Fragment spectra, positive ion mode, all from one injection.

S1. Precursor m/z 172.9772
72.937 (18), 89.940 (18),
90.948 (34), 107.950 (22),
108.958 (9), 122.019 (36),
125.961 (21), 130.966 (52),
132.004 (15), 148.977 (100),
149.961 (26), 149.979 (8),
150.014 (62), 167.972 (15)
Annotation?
Likely inorganic or metal-containing ion. Observed at 12.5 min.

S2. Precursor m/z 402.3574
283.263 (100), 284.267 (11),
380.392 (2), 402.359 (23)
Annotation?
[M]+ of C23H48NO4; a weak lead is 2-hexadecanoyloxyethyl-bis(2-hydroxyethyl)-methylazanium, CCCCCCCCCCCCCCCC(=O)OCC[N+](C)(CCO)CCO or something close to it. This scan alone may not settle the call. Observed at 11.2 min.
Candidates, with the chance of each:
  2-hexadecanoyloxyethyl-bis(2-hydroxyethyl)-methylazanium, CCCCCCCCCCCCCCCC(=O)OCC[N+](C)(CCO)CCO as [M]+ 0.64
  2-[2-[2-(methylamino)ethoxy]ethoxy]ethyl hexadecanoate, CCCCCCCCCCCCCCCC(=O)OCCOCCOCCNC as [M+H]+ 0.03
  none of these 0.33
Annotated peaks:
  m/z 283.263 C18H35O2+
  m/z 402.359 precursor

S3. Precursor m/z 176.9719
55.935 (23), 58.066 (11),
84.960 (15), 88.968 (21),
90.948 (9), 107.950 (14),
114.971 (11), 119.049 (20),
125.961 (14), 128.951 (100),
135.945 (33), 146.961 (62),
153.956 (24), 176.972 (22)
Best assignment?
Likely inorganic or metal-containing ion. Observed at 10.7 min.

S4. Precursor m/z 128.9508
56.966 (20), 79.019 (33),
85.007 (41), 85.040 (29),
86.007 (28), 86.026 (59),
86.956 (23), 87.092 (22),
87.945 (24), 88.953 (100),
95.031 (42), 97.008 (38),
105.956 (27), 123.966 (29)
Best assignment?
Unassigned. Observed at 10.9 min.

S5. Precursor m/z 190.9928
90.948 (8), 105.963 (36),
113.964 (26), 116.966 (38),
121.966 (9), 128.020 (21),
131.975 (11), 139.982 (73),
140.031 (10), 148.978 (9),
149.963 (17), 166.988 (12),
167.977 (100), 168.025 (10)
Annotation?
Likely inorganic or metal-containing ion. Observed at 10.7 min.

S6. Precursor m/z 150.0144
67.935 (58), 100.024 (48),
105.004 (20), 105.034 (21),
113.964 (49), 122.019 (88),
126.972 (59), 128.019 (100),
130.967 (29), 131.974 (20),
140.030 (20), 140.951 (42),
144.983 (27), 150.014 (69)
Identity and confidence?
Neutral losses: CO to 122.019. Observed at 11.2 min.

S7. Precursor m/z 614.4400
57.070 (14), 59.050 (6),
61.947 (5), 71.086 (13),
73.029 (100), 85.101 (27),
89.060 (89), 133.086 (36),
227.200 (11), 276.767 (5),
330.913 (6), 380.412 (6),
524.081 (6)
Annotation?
No confident match or formula. Observed at 13.9 min.

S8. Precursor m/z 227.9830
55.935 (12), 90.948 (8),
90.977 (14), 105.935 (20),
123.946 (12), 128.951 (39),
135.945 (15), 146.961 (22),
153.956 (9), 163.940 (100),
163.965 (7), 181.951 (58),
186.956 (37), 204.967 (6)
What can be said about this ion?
Likely inorganic or metal-containing ion. Observed at 10.1 min.

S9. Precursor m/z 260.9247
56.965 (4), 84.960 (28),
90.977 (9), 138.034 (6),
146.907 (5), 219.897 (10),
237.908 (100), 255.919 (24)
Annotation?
Likely inorganic or metal-containing ion. Observed at 11.2 min.

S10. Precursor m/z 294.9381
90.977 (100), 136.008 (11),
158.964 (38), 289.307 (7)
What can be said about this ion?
Likely inorganic or metal-containing ion. Observed at 9.8 min.

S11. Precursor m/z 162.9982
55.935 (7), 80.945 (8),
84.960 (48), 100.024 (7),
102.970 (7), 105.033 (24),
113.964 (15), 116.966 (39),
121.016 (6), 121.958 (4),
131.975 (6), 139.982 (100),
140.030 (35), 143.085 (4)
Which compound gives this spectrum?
Likely inorganic or metal-containing ion. Observed at 12.9 min.

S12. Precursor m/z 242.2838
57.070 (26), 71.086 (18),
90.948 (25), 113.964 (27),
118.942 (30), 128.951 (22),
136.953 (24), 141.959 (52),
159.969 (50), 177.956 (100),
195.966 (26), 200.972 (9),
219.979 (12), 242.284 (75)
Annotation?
Tentative composition C16H36N+. Much of the strong signal is not assigned to this ion. Observed at 13.4 min.

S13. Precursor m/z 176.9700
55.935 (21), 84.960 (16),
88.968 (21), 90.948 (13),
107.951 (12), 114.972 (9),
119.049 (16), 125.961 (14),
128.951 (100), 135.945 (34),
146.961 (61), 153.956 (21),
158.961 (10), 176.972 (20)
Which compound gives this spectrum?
Likely inorganic or metal-containing ion. Observed at 11.6 min.

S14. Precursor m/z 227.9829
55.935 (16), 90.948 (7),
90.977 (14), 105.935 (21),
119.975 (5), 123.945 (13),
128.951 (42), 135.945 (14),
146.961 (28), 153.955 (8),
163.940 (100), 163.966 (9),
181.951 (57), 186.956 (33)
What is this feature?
Likely inorganic or metal-containing ion. Observed at 13.9 min.

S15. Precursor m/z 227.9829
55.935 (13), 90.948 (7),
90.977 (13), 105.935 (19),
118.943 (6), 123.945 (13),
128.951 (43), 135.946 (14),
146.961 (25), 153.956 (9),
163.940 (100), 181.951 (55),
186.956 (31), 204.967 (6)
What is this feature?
Likely inorganic or metal-containing ion. Observed at 11.7 min.

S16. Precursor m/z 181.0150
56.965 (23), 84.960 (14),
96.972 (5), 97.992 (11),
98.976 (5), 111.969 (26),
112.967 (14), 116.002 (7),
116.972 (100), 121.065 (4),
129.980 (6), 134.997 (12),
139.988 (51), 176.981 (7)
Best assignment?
Likely inorganic or metal-containing ion. Observed at 12.7 min.

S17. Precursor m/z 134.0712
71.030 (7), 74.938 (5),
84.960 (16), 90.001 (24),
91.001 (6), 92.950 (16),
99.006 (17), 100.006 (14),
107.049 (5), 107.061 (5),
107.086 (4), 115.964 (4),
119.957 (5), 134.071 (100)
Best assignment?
Tentative composition C7H8N3+. This spectrum alone may not be enough to confirm it. Observed at 9.4 min.

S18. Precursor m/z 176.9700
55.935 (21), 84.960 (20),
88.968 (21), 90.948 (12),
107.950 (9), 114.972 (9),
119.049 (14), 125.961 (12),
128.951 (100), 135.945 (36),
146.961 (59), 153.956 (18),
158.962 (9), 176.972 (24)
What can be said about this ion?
Likely inorganic or metal-containing ion. Observed at 12.8 min.

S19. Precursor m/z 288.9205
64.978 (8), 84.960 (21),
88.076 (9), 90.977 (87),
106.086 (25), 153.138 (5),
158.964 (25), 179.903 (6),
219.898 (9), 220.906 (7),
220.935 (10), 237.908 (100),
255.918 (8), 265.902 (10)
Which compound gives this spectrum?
Likely inorganic or metal-containing ion. Observed at 9.2 min.

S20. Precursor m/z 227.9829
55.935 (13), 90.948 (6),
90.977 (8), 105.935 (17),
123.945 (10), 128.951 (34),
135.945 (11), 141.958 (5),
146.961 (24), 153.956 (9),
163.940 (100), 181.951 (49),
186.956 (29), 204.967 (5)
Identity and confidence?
Likely inorganic or metal-containing ion. Observed at 12.7 min.

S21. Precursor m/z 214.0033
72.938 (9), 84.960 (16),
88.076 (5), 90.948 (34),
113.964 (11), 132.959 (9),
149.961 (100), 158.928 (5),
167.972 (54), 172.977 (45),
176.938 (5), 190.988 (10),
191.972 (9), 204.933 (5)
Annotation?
Likely inorganic or metal-containing ion. Observed at 9.9 min.

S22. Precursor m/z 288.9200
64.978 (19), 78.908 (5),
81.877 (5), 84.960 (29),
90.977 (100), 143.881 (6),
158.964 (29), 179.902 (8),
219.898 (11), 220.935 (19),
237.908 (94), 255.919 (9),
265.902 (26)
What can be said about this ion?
Likely inorganic or metal-containing ion. Observed at 8.5 min.

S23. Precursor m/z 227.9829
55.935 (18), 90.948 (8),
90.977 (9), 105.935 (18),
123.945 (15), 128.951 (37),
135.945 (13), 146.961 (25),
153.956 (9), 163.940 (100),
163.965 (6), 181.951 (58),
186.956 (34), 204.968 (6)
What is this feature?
Likely inorganic or metal-containing ion. Observed at 13.3 min.

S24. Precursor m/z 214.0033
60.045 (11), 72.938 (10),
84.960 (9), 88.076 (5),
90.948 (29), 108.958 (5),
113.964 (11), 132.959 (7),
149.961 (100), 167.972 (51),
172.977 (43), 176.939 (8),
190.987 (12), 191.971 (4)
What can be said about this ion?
Likely inorganic or metal-containing ion. Observed at 11.0 min.

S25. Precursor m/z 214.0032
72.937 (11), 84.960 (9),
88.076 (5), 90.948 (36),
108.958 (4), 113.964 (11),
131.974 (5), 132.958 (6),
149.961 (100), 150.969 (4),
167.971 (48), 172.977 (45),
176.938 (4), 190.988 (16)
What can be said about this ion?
Likely inorganic or metal-containing ion. Observed at 12.5 min.

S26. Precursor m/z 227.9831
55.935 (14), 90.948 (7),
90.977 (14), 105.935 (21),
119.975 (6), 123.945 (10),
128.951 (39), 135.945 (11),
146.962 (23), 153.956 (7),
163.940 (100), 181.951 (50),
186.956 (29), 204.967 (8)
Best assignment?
Likely inorganic or metal-containing ion. Observed at 10.6 min.

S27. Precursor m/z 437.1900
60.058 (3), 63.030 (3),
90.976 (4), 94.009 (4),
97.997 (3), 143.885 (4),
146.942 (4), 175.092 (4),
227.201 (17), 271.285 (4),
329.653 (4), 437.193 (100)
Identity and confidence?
Tentative composition C24H30NaO6+. This scan alone may not settle the call. Observed at 12.7 min.

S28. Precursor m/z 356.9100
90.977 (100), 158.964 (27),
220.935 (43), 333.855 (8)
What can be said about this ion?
Likely inorganic or metal-containing ion. Observed at 9.4 min.

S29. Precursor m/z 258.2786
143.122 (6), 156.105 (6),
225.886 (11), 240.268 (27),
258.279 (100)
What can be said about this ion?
Tentative composition C16H36NO+. Observed at 8.9 min.
Candidates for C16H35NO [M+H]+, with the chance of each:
  16-aminohexadecan-1-ol, NCCCCCCCCCCCCCCCCO 0.27
  1-aminohexadecan-2-ol, CCCCCCCCCCCCCCC(O)CN 0.04
  none of these 0.69
Annotated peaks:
  m/z 240.268 C16H34N+ (loss of H2O)
  m/z 258.279 precursor

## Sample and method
Mass spectrometer: Q-Exactive plus
Study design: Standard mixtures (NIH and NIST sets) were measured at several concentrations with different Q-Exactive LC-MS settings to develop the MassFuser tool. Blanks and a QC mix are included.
Run type: blank
Method: 25 uL injection
Study: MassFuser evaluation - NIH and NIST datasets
